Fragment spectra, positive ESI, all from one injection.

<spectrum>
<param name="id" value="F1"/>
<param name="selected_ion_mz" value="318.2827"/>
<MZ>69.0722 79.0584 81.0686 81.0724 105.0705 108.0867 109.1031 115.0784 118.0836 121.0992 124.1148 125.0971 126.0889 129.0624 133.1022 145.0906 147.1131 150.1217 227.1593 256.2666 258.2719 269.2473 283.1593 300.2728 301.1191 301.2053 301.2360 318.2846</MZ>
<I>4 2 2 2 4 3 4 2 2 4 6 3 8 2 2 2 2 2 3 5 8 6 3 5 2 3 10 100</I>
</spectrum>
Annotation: Mass differences fit H2O to 300.2728. Low-mass fragments fit 105.0705 C8H9+. Elutes at 2.0 min.

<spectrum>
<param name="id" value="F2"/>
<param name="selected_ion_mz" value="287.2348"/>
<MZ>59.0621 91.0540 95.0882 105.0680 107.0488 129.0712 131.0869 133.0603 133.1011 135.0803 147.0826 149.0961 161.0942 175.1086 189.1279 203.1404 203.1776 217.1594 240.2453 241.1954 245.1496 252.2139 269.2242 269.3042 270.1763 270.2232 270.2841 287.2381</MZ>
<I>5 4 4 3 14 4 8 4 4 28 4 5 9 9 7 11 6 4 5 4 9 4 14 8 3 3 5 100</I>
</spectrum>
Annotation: Tentative composition C20H31O+. A better scan would help confirm this. Elutes at 2.2 min.

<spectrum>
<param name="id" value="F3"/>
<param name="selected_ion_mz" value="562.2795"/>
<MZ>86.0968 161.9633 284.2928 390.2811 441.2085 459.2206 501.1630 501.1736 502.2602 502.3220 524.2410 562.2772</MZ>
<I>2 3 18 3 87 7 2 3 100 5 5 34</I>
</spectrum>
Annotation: Mass differences fit C2H4O2 to 502.2602. Ranked ion formulas (unconfirmed): C33H40NO7+, score 0.31; C31H41NNaO7+, score 0.08. Elutes at 2.3 min.

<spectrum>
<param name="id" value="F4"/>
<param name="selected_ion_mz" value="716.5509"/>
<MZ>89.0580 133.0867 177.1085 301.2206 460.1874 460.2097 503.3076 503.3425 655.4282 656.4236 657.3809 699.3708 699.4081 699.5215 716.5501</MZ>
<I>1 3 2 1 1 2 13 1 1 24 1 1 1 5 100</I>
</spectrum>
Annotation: Ion C36H78NO12+, likely [M+NH4]+ of C36H74O12; structure open. Elutes at 2.3 min.

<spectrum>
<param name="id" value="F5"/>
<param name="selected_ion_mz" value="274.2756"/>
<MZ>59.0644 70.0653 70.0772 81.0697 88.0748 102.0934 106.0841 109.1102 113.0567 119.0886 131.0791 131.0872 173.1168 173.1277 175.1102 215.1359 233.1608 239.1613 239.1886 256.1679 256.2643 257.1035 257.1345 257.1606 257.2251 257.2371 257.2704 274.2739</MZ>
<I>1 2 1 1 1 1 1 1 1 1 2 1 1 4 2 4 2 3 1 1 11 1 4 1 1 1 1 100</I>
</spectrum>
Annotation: Tentative composition C16H36NO2+. Elutes at 2.3 min.

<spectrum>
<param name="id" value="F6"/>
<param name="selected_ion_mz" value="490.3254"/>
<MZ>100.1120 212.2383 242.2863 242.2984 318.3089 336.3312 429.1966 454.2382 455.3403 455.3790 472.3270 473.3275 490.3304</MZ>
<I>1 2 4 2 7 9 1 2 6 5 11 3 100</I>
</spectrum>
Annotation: Tentative composition C25H49NO6P+. A better scan would help confirm this. Elutes at 2.5 min.

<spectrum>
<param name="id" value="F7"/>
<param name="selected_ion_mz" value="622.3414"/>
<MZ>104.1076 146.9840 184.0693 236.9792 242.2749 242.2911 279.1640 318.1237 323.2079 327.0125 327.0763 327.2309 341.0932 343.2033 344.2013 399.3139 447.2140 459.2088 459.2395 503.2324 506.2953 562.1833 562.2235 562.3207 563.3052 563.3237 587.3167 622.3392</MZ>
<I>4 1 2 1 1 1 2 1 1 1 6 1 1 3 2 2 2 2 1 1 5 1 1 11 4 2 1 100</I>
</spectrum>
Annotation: Mass differences fit C2H4O2 to 562.3207. Low-mass fragments fit 104.1076 C5H14NO+. Elutes at 2.5 min.

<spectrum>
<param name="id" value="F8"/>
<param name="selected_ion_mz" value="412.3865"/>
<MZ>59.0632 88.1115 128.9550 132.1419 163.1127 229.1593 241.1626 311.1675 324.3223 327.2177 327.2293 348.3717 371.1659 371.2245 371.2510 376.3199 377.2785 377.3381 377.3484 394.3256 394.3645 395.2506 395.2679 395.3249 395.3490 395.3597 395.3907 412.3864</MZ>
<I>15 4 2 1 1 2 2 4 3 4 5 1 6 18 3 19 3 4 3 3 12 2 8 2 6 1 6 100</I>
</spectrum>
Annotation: Mass differences fit H2O + NH3 to 377.3484. Low-mass fragments fit 88.1115 C5H14N+. Elutes at 2.5 min.

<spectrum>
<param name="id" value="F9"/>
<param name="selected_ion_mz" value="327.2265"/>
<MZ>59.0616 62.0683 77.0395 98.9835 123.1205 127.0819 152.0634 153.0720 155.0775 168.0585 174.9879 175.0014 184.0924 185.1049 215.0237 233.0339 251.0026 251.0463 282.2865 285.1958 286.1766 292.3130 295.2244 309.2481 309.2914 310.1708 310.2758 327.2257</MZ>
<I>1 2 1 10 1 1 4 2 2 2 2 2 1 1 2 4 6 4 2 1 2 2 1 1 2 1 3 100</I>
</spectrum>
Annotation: Low-mass fragments fit 77.0395 C6H5+. Elutes at 2.5 min.

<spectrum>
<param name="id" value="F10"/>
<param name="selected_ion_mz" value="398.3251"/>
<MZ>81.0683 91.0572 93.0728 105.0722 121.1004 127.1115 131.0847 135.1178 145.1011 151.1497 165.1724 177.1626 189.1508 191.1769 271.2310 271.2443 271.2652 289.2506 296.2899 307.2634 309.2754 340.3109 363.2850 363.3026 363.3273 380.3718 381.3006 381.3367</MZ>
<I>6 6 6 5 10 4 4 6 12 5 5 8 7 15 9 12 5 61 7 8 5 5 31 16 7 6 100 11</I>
<label>"" "" "" "" "C9H13+" "C8H15O+" "C10H11+" "" "C11H13+" "" "" "C13H21+" "" "" "" "" "" "C20H33O+" "" "C20H35O2+ loss of C3H9NO2" "" "" "" "" "" "" "C23H41O4+ loss of NH3" ""</label>
</spectrum>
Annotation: Tentative composition C23H44NO4+. A better scan would help confirm this. Estimated probability 0.77. Elutes at 2.5 min.

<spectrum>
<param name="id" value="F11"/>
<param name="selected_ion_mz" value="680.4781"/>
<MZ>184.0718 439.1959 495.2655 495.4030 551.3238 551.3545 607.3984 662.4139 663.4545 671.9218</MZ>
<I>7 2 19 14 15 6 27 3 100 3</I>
<label>"C5H15NO4P+" "" "C30H40O4P+" "" "C34H48O4P+" "" "" "" "C42H64O4P+ loss of NH3" ""</label>
</spectrum>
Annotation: [M+NH4]+ of C42H63O4P; probably Tris(2,4-di-tert-butylphenyl)phosphate, CC(C)(C)c1ccc(OP(=O)(Oc2ccc(C(C)(C)C)cc2C(C)(C)C)Oc2ccc(C(C)(C)C)cc2C(C)(C)C)c(C(C)(C)C)c1 or a near isomer. Likely class: Organic phosphoric acids and derivatives. Estimated probability 0.74. Elutes at 2.7 min.
Chance of each structure for C42H63O4P [M+NH4]+: Tris(2,4-di-tert-butylphenyl)phosphate, CC(C)(C)c1ccc(OP(=O)(Oc2ccc(C(C)(C)C)cc2C(C)(C)C)Oc2ccc(C(C)(C)C)cc2C(C)(C)C)c(C(C)(C)C)c1, p=0.36; not listed, p=0.64

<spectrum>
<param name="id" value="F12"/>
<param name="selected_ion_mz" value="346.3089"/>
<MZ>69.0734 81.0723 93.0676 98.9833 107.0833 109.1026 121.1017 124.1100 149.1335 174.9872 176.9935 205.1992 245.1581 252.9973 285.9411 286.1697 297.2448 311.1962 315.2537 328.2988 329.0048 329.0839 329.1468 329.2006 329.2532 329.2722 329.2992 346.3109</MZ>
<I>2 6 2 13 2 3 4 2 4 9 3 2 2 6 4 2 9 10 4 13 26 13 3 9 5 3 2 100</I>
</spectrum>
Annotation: Mass differences fit H2O to 328.2988. Low-mass fragments fit 121.1017 C9H13+. Elutes at 2.8 min.

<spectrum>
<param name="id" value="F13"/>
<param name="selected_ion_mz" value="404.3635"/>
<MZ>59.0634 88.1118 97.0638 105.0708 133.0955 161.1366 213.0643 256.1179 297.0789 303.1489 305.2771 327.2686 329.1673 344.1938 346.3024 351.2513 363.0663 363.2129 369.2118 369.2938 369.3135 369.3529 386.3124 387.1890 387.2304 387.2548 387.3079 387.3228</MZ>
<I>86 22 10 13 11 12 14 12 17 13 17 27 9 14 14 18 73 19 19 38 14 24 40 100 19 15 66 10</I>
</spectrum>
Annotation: Low-mass fragments fit 105.0708 C8H9+, 88.1118 C5H14N+. Elutes at 2.8 min.

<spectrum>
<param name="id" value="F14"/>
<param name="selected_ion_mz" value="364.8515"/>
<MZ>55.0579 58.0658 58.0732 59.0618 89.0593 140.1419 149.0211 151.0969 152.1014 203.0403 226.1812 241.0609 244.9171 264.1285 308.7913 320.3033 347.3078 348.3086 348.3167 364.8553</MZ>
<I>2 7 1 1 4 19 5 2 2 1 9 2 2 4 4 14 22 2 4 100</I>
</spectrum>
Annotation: Low-mass fragments fit 89.0593 C4H9O2+, 58.0658 C3H8N+. Elutes at 2.8 min.

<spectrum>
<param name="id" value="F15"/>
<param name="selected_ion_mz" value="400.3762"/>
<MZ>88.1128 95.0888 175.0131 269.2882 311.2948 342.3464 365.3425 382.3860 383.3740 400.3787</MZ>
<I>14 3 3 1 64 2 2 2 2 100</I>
<label>"C5H14N+" "" "" "" "C20H39O2+ loss of C4H11NO" "" "" "" "" "C24H50NO3+ precursor"</label>
</spectrum>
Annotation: Tentative composition C24H50NO3+. Estimated probability 0.72. Elutes at 2.9 min.
Chance of each structure for C24H50NO3 [M]+: 2-hydroxyethyl-dimethyl-(2-octadecanoyloxyethyl)azanium, CCCCCCCCCCCCCCCCCC(=O)OCC[N+](C)(C)CCO, p=0.14; not listed, p=0.86

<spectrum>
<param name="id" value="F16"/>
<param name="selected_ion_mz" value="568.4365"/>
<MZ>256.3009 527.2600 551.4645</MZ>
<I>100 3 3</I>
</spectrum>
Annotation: Ranked ion formulas (unconfirmed): C36H58NO4+, score 0.33. Elutes at 3.0 min.

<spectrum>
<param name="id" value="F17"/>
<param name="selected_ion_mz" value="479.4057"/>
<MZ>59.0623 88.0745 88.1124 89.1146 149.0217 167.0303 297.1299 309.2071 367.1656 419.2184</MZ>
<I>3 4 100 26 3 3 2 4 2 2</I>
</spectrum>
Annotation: Low-mass fragments fit 88.1124 C5H14N+. Ranked ion formulas (unconfirmed): C25H55N2O6+, score 0.09. Elutes at 3.4 min.

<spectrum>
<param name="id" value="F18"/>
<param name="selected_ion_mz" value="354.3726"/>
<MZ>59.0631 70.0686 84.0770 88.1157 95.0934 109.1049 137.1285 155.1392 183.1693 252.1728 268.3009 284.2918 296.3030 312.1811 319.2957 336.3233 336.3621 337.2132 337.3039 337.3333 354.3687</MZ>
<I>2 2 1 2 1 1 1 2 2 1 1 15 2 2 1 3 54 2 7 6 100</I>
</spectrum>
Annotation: Mass differences fit H2O to 336.3621. Ranked ion formulas (unconfirmed): C23H48NO+, score 0.81. The first would be C23H47NO as [M+H]+. Elutes at 3.4 min.

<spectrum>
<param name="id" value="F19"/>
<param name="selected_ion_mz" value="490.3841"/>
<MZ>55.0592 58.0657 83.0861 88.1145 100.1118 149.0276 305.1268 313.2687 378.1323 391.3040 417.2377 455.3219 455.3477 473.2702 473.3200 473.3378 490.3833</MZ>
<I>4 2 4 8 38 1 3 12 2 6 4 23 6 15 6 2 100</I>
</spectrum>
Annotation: Mass differences fit H2O + NH3 to 455.3477. Low-mass fragments fit 100.1118 C6H14N+, 83.0861 C6H11+, 58.0657 C3H8N+. Elutes at 3.4 min.

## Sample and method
Source: Mus musculus
Study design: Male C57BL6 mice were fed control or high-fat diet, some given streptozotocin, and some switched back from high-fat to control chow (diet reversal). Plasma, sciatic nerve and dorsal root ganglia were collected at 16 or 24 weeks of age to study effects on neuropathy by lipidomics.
Sample: treatment: high-fat diet, diet reversed to control; time: 24 weeks of age; material: sciatic nerve; strain: C57BL/6
Data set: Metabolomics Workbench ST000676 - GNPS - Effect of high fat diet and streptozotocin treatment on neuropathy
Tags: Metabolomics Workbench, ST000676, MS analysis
